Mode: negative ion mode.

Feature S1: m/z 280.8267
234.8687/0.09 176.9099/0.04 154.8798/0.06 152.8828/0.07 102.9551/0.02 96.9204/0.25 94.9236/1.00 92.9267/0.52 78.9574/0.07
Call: Reads as inorganic or metal-containing ion. tR 72 s. CE 30.

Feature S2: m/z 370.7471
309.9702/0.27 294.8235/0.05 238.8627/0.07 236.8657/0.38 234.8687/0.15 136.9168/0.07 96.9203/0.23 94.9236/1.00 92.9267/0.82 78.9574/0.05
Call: Reads as inorganic or metal-containing ion. tR 73 s. CE 30.

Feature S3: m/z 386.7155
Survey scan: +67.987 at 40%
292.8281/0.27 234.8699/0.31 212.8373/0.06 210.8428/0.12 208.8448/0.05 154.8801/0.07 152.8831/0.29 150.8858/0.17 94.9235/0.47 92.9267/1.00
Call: Reads as inorganic or metal-containing ion. tR 73 s. CE 30.

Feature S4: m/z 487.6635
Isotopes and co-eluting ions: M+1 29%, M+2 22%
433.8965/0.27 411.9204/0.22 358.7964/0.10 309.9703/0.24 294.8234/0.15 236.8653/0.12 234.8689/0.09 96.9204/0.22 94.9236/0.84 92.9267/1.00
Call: Reads as inorganic or metal-containing ion. tR 73 s. CE 30.

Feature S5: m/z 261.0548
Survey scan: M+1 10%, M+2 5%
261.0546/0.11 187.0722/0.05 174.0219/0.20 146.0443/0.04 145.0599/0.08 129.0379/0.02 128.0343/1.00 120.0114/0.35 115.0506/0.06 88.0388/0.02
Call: Best ion formula, uncertain: C9H13N2O5S-. The call may need more than this one scan. tR 97 s. CE 30.
Peak formulas, by exact mass: 115.0506: C4H7N2O2- | 120.0114: C3H6NO2S- | 128.0343: C5H6NO3- | 145.0599: C5H9N2O3- | 146.0443: C5H8NO4- | 174.0219: C6H8NO3S- loss of C3H5NO2 | 261.0546: C9H13N2O5S- precursor

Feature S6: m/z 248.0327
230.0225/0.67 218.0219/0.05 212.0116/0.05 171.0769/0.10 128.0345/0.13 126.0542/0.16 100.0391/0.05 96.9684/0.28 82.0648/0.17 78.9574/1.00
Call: The ion is C8H11NO6P-. tR 103 s. CE 30.

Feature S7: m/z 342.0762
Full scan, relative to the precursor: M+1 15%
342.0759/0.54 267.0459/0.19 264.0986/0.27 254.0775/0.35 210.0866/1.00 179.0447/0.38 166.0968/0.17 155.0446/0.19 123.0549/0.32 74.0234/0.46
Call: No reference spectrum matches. Formula: undetermined. tR 108 s. CE 30.

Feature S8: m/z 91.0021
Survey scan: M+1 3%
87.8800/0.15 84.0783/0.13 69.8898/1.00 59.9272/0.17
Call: Reads as inorganic or metal-containing ion. tR 113 s. CE 30.

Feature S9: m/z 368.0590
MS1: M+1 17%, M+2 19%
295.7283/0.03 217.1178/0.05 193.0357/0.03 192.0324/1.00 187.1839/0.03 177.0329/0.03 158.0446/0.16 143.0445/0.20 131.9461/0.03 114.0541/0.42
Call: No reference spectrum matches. Formula: undetermined. tR 124 s. CE 30.

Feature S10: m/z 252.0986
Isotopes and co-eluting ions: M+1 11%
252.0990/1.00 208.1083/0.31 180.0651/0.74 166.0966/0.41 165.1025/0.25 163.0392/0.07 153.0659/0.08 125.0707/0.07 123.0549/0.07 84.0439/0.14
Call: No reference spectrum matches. Formula: undetermined. Mass differences fit CO2 to 208.1083, C3H2O3 to 166.0966, C5H7NO3 to 123.0549. tR 131 s. CE 30.

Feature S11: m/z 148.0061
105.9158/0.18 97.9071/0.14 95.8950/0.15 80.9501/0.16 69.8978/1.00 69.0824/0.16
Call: Reads as inorganic or metal-containing ion. tR 132 s. CE 30.

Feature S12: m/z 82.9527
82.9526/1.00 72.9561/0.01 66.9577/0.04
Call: Reads as inorganic or metal-containing ion. A better scan would help confirm this. tR 142 s. CE 30.

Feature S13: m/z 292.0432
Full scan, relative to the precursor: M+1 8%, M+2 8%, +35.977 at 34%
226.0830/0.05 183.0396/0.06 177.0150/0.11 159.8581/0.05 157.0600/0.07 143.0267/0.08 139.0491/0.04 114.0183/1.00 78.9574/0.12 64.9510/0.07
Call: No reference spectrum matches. Candidate ion formulas, none certain: C9H14N3O4S2- (score 0.34, explains 42%). tR 150 s. CE 30.

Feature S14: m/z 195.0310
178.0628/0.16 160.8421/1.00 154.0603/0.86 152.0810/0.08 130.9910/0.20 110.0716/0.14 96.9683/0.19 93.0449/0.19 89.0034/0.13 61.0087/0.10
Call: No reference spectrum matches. Formula: undetermined. tR 154 s. CE 30.

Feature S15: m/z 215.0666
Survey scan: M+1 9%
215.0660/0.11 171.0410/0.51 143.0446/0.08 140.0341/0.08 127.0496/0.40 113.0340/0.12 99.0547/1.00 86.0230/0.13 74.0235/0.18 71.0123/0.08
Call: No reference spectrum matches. Formula: undetermined. Mass differences fit C5H7NO3 to 86.0230. tR 181 s. CE 30.

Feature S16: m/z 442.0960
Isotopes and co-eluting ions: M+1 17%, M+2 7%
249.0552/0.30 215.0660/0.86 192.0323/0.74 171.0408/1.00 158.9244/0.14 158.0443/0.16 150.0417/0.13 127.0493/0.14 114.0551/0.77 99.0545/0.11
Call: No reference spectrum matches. Formula: undetermined. tR 183 s. CE 30.

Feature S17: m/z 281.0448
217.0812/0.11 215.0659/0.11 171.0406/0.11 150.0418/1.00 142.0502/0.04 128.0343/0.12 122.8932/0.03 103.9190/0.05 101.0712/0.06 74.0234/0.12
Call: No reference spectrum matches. Formula: undetermined. tR 183 s. CE 30.

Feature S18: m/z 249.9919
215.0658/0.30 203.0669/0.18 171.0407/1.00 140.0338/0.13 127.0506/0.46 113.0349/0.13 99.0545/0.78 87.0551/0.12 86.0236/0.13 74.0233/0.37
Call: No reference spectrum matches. Formula: undetermined. tR 184 s. CE 30.

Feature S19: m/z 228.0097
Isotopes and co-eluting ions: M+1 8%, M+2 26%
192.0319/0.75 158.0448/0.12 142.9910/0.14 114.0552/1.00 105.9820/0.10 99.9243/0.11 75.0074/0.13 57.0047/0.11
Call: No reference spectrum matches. Candidate ion formulas, none certain: C6H11ClNO4S- (score 0.09, explains 64%). Mass differences fit HCl to 192.0319. tR 184 s. CE 30.

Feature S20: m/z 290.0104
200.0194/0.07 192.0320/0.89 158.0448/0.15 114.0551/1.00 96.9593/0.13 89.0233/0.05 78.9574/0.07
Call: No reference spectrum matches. Candidate ion formulas, none certain: C10H10Cl2N3O3- (score 0.26, explains 63%); C8H10N3O5P2- (score 0.16, explains 74%); C6H13NO8PS- (score 0.13, explains 85%). Mass differences fit H3PO4 to 192.0320. tR 185 s. CE 30.

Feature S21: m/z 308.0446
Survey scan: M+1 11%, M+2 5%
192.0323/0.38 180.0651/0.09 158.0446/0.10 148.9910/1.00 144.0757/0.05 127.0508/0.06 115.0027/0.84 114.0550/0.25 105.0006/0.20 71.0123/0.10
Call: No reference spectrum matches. Formula: undetermined. tR 198 s. CE 30.

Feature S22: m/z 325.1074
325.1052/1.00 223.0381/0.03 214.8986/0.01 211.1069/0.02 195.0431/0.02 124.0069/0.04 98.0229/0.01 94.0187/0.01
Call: Likely CC(C)(CO)C(O)C(=O)NCCC(=O)NCCS(=O)(=O)O (C11H22N2O7S, [M-H]-). Likely class: Carboxylic acids and derivatives. tR 208 s. CE 30.
Chance of each structure for C11H22N2O7S [M-H]-: 0.73 CC(C)(CO)C(O)C(=O)NCCC(=O)NCCS(=O)(=O)O | 0.27 something else
Peak formulas, by exact mass: 124.0069: C2H6NO3S- taurine | 195.0431: C5H11N2O4S- | 211.1069: C10H15N2O3- | 223.0381: C6H11N2O5S- | 325.1052: C11H21N2O7S- precursor

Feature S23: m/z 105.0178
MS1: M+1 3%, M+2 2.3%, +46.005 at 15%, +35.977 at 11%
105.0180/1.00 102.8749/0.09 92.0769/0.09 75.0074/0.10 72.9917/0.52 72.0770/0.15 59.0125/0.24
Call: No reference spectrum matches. Formula: undetermined. Mass differences fit CH2O to 75.0074, CH4O to 72.9917, CH2O2 to 59.0125. tR 215 s. CE 30.

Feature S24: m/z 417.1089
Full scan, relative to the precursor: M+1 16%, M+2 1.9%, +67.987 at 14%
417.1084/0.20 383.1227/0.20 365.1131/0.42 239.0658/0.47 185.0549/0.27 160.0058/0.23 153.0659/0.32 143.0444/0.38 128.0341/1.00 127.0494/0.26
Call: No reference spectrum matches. Formula: undetermined. tR 222 s. CE 30.

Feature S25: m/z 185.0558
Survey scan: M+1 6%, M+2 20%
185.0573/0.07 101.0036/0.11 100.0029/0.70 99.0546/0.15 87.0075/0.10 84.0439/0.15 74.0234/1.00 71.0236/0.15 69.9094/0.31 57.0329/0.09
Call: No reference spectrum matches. Formula: undetermined. Mass differences fit C3H2O3 to 99.0546. tR 253 s. CE 30.

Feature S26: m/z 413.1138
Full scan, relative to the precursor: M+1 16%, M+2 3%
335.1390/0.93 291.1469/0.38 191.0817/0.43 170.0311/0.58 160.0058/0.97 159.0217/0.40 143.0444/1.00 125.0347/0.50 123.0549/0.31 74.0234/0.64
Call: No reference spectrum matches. Formula: undetermined. tR 256 s. CE 30.

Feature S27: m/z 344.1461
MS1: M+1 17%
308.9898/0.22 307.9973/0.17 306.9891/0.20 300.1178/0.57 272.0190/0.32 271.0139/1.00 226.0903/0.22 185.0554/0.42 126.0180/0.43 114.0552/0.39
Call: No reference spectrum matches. Formula: undetermined. tR 273 s. CE 30.

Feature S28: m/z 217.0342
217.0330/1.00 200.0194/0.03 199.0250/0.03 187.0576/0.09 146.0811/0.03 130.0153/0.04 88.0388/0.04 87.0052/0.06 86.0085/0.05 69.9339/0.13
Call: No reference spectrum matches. Formula: undetermined. tR 301 s. CE 30.

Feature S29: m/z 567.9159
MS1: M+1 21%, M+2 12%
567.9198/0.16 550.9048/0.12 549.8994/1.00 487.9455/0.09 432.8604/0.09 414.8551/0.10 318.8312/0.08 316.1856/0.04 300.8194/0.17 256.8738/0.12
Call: Reads as inorganic or metal-containing ion. tR 329 s. CE 30.

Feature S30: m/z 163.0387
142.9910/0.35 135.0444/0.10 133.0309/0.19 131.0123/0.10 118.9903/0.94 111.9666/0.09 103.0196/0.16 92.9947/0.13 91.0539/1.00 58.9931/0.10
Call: The ion is C9H7O3-. tR 401 s. CE 30.

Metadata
Species: Homo sapiens
Acquired on: Agilent 6545 QTOF
Study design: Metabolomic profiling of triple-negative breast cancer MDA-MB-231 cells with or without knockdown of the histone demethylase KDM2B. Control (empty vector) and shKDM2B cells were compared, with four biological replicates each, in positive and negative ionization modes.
Material: breast cancer cells
Genotype: control (empty vector)
Strain: MDA-MB-231
Extract: 80% methanol
This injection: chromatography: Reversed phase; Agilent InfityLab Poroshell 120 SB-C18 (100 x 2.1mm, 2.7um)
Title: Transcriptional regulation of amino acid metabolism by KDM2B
